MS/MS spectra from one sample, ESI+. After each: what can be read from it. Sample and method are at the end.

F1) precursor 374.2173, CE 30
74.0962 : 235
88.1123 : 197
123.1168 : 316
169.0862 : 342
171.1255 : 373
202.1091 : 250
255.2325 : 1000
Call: Best ion formula, uncertain: C18H32NO7+. This scan alone may not settle the call. The spectrum may be mixed. Elutes at 1.9 min.

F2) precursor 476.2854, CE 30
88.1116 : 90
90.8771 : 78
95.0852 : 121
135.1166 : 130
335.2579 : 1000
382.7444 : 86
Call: Candidate ion formulas, none certain: C23H42NO9+ (78% of fragment height). Under C23H42NO9+: assigned ions: 335.2579 C21H35O3+, 135.1166 C10H15+, 95.0852 C7H11+. The spectrum may be mixed. Elutes at 1.9 min.

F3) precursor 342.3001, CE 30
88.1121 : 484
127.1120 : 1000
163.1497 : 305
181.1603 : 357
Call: Fragment formulas: 127.1120 C8H15O+, 88.1121 C5H14N+. Best ion formula, uncertain: C20H40NO3+. The spectrum may be mixed. Elutes at 1.9 min.

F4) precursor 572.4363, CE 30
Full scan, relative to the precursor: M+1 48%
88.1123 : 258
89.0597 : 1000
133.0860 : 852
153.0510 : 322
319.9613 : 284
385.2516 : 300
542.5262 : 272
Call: Best ion formula, uncertain: C28H62NO10+. This scan alone may not settle the call. Elutes at 1.9 min.

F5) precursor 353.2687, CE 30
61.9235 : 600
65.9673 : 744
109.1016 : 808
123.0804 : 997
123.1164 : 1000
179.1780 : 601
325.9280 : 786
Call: Peaks explained: 123.1164 C9H15+, 123.0804 C8H11O+, 109.1016 C8H13+. Best ion formula, uncertain: C21H37O4+. The spectrum may be mixed. Elutes at 1.9 min.
Candidates for C21H36O4 [M+H]+, with the chance of each: CCC=CC(CC)CC(C)=CC1(CC)CC(CC)C(CC(=O)O)OO1 30% | not listed 70%

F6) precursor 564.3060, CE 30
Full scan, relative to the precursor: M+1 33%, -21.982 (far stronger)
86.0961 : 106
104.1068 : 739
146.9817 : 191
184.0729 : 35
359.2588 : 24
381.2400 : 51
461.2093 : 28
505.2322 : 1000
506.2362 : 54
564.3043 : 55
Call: Precursor loses C3H9N to 505.2322. Peaks explained: 505.2322 C25H39NaO7P+, 146.9817 C2H5NaO4P+, 104.1068 C5H14NO+, 86.0961 C5H12N+. Probably LPC 20:5, C28H48NO7P, as [M+Na]+. Elutes at 1.9 min.

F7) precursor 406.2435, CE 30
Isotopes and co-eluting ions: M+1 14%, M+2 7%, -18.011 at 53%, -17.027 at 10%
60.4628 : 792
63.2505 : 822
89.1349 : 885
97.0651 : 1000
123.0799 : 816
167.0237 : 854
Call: Best ion formula, uncertain: C19H36NO8+. This scan alone may not settle the call. Much of the strong signal is not assigned to this ion. Elutes at 1.9 min.

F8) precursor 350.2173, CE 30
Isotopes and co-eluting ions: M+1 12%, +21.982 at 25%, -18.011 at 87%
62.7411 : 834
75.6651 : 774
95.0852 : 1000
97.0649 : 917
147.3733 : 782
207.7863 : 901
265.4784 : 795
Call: Ion formula C16H32NO7+; adduct and structure open. This scan alone may not settle the call. Much of the strong signal is not assigned to this ion. Elutes at 1.9 min.

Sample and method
Sample origin: Caenorhabditis elegans
Acquired on: Thermo Orbitrap ID-X Tribrid
Genotype: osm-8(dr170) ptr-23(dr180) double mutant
Medium: NGM plates with OP50, 51 mM NaCl
Time: day 1 adult
Material: whole worms (day 1 adults)
Method: positive mode lipidomics, C18
This injection: sample source: C.Elegans tissue
Title: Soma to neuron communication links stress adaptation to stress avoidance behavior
